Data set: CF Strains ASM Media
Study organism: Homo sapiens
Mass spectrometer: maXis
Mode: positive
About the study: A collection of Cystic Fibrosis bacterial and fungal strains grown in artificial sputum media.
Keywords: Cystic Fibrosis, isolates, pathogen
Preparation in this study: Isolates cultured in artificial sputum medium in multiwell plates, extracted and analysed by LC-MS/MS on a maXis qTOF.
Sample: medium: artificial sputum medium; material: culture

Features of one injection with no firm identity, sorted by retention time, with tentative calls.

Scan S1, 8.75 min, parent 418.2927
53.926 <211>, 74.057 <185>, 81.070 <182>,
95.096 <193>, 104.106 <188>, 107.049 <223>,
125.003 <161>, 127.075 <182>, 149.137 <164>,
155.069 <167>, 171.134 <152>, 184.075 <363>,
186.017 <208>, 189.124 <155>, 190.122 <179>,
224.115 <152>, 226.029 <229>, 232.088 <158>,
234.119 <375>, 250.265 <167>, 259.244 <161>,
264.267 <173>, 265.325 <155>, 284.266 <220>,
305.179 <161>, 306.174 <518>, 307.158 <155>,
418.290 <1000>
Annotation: Fragments with one fitting formula: 104.106 C5H14NO+, 81.070 C6H9+. Possible markers: 104.106 (choline). No formula scored well. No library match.

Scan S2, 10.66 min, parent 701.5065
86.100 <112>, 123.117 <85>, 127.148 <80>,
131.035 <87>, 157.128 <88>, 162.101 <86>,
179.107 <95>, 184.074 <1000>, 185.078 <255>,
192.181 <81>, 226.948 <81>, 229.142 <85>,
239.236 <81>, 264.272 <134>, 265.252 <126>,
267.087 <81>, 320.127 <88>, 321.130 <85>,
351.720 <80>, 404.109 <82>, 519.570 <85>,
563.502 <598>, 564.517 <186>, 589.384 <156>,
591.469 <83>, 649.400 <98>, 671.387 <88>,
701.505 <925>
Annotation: Fragments with one fitting formula: 127.148 C9H19+, 123.117 C9H15+. No formula scored well. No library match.

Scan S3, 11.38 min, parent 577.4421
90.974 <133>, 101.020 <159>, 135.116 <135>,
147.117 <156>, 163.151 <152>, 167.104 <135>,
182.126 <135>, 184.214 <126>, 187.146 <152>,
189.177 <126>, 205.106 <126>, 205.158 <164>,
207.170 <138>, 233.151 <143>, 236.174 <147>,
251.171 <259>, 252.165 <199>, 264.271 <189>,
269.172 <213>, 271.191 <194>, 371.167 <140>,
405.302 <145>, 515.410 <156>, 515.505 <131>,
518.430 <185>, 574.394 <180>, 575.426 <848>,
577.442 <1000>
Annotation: Tentative composition C35H61O6+. A better scan would help confirm this.

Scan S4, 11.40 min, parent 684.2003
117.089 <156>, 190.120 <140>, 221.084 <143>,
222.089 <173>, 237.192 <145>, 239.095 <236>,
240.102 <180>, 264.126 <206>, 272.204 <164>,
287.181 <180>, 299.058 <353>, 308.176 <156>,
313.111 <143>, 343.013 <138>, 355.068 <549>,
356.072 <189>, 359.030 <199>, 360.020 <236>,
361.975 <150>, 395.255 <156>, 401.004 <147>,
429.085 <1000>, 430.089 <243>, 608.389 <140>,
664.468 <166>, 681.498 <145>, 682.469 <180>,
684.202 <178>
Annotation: Likely siloxane background ion. A better scan would help confirm this. Confidence 0.93.

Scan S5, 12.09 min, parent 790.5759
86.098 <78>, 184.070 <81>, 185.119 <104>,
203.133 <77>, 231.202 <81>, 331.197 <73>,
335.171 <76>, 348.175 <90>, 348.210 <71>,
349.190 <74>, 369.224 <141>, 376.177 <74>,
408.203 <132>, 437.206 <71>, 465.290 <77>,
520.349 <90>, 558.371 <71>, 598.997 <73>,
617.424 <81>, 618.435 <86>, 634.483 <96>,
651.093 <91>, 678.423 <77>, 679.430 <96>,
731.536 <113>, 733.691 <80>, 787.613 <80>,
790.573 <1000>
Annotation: Tentatively the lipid PC O-38:7 (C46H80NO7P, [M+H]+).
